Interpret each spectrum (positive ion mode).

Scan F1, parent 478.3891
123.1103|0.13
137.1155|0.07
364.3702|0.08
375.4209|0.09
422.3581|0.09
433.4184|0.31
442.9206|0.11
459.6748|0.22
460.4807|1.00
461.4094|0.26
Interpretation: Best ion formula, uncertain: C29H52NO4+. A better scan would help confirm this. Much of the strong signal is not assigned to this ion. RT = 67.8 min

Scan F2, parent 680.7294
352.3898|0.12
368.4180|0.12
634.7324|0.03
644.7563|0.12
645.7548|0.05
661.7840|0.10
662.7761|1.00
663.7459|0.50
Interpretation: Reads as inorganic or metal-containing ion. A better scan would help confirm this. Estimated probability 0.73. RT = 67.9 min

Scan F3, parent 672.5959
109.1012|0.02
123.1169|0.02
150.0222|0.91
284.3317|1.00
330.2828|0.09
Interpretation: Candidate ion formulas, none certain: C40H82NO4S+ 0.35. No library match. RT = 67.9 min

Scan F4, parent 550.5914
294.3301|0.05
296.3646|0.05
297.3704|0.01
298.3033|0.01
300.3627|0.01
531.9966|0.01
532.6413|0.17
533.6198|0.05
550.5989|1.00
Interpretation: Reads as inorganic or metal-containing ion. Estimated probability 0.80. RT = 68.1 min

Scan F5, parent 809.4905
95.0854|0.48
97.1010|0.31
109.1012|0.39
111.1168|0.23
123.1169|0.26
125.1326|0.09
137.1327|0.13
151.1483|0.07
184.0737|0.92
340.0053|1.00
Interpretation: Fragments with one fitting formula: 151.1483 C11H19+, 137.1327 C10H17+, 125.1326 C9H17+, 123.1169 C9H15+, 111.1168 C8H15+, 109.1012 C8H13+, 97.1010 C7H13+, 95.0854 C7H11+. No formula scored well. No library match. RT = 68.1 min

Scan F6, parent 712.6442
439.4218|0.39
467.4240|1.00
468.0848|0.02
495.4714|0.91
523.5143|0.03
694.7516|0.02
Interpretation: The ion is C43H86NO6+. A better scan would help confirm this. Much of the strong signal is not assigned to this ion. RT = 68.2 min

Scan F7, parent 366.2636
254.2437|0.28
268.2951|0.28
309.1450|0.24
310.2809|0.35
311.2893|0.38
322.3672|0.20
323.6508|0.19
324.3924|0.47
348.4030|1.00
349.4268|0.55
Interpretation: Best ion formula, uncertain: C21H36NO4+. Much of the strong signal is not assigned to this ion. RT = 68.2 min

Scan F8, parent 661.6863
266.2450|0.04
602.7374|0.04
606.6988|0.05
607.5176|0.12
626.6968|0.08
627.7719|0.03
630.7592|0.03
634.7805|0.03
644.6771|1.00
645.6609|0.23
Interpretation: Reads as inorganic or metal-containing ion. Estimated probability 0.65. RT = 68.2 min

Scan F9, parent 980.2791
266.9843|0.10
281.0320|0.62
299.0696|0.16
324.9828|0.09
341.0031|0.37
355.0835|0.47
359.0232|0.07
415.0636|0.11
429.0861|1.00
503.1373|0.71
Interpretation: Reads as siloxane background ion. A better scan would help confirm this. Estimated probability 0.93. RT = 68.3 min

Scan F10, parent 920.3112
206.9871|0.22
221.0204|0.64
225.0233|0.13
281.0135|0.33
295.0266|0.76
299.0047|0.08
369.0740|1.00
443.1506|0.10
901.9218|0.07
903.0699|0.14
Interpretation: Reads as siloxane background ion. A better scan would help confirm this. Estimated probability 0.93. RT = 68.3 min

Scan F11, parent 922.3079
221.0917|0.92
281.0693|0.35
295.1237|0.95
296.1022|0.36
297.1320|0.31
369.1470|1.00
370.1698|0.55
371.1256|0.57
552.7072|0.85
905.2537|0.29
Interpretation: Reads as siloxane background ion. A better scan would help confirm this. Estimated probability 0.93. RT = 68.3 min

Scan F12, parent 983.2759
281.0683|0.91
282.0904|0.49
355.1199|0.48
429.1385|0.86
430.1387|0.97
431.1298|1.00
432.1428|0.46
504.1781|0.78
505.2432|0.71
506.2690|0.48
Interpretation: Reads as siloxane background ion. A better scan would help confirm this. Estimated probability 0.93. RT = 68.4 min

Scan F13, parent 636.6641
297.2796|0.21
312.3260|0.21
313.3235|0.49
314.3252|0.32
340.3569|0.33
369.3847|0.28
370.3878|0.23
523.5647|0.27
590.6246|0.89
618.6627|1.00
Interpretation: Best ion formula, uncertain: C42H86NO2+. A better scan would help confirm this. RT = 68.5 min

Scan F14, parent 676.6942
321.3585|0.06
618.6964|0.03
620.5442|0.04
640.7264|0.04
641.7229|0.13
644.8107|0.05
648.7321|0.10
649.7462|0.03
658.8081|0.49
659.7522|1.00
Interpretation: Reads as inorganic or metal-containing ion. Estimated probability 0.65. RT = 68.6 min

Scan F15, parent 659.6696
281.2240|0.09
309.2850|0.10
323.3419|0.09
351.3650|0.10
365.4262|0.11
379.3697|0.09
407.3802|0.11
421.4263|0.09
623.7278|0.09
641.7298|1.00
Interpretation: Best ion formula, uncertain: C45H87O2+. Another ion of the same compound would help confirm this. Much of the strong signal is not assigned to this ion. RT = 68.6 min

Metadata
Organism or sample type: Homo sapiens
Instrument: LTQ Orbitrap Velos
Preparation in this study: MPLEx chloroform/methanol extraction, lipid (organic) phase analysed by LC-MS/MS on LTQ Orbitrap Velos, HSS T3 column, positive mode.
Treatment: mock infection
Material: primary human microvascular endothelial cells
Extract: MPLEx chloroform phase (lipids)
Time: 24 h
Method: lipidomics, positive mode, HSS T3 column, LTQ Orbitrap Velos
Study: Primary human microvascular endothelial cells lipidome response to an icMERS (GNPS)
